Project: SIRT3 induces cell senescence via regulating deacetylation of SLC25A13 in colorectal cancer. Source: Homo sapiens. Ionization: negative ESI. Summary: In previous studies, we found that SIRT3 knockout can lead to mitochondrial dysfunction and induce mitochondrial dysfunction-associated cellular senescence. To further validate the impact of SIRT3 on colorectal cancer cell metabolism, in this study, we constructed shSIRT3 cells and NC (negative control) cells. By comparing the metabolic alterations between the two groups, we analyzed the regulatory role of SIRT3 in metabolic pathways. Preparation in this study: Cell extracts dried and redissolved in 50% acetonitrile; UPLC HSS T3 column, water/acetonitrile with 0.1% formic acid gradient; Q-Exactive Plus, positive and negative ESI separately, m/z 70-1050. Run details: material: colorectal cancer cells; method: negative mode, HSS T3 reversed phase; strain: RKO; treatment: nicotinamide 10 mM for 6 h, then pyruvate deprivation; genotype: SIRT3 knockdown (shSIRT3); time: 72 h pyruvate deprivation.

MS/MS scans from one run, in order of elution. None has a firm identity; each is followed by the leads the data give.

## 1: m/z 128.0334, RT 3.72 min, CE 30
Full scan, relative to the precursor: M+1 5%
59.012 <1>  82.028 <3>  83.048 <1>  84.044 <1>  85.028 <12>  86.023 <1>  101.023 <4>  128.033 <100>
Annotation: Neutral losses: HCN to 101.023, HNCO to 85.028, CH2O2 to 82.028. Formula: undetermined. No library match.

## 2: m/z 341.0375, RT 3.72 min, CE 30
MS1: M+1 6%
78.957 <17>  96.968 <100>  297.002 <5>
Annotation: Ion C9H14N2O10P-, likely [M-H]- of C9H15N2O10P; structure open. Some main peaks are unassigned, so the spectrum may be mixed.

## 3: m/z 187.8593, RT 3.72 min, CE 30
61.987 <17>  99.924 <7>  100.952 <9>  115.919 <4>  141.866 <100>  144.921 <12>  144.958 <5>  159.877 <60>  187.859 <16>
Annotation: Reads as inorganic or metal-containing ion. (p = 0.80)

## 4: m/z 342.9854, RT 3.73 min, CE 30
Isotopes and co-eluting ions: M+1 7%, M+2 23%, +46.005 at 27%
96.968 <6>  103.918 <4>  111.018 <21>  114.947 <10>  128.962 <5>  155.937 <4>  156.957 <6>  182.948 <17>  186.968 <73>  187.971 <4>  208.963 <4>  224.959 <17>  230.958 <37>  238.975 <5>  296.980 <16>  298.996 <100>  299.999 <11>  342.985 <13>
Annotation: Reads as inorganic or metal-containing ion. (p = 0.80)

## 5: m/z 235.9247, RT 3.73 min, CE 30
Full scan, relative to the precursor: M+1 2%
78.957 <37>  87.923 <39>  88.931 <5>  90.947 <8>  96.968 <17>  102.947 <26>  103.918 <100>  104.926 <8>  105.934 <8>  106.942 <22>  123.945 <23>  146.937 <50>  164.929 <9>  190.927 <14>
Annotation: Reads as inorganic or metal-containing ion. (p = 0.80)

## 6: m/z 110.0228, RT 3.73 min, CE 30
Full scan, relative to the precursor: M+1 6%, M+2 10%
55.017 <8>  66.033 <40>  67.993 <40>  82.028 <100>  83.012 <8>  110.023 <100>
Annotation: Neutral losses: CO to 82.028, CO2 to 66.033. Formula: undetermined. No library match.

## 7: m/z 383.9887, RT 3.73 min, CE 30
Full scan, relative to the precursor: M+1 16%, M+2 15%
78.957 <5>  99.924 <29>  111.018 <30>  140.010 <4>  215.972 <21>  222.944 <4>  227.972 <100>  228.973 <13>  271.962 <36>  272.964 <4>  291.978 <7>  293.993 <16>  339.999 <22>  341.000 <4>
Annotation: Reads as inorganic or metal-containing ion. (p = 0.80)

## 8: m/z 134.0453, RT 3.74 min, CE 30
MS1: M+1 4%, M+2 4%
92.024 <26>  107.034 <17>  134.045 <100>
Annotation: Tentative composition C4H8NO4-. This scan alone may not settle the call.

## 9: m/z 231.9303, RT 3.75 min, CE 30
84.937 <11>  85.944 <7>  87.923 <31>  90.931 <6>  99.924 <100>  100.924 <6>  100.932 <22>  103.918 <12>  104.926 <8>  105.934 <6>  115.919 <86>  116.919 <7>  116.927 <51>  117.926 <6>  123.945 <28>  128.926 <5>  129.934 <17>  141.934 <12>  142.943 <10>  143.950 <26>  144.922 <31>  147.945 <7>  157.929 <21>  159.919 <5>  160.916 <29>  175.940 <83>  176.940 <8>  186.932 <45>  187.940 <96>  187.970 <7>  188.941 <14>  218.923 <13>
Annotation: Reads as inorganic or metal-containing ion. (p = 0.80)

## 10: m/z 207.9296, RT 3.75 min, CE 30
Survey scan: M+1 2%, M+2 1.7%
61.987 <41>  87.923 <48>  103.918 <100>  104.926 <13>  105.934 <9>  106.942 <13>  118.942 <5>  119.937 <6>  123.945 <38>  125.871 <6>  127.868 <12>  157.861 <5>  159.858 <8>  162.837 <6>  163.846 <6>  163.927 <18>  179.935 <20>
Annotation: Reads as inorganic or metal-containing ion. (p = 0.80)

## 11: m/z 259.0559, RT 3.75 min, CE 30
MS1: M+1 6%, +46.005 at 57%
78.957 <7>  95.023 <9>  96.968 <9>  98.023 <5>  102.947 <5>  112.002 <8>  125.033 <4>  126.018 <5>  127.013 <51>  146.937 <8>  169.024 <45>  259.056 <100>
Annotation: Ion C9H11N2O7-, likely [M-H]- of C9H12N2O7; structure open.

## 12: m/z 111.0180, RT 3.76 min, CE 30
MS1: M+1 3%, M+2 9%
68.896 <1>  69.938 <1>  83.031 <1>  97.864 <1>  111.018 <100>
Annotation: Reads as inorganic or metal-containing ion. (p = 0.65)

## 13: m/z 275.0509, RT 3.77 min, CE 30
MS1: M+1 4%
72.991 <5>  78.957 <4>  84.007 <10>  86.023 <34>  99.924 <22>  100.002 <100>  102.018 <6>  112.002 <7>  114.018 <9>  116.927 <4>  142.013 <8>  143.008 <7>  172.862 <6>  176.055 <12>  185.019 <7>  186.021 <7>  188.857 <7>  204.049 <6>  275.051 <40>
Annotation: Ion C9H11N2O8-, likely [M-H]- of C9H12N2O8; structure open. Some main peaks are unassigned, so the spectrum may be mixed.

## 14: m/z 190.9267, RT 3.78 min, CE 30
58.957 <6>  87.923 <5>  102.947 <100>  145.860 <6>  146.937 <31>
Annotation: Reads as inorganic or metal-containing ion. (p = 0.80)

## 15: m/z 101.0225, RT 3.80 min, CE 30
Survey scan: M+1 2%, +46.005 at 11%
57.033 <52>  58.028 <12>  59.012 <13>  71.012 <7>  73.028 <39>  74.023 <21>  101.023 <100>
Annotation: Neutral losses: CO to 73.028, CH2O to 71.012, C2H2O to 59.012, CO2 to 57.033. Formula: undetermined. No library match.
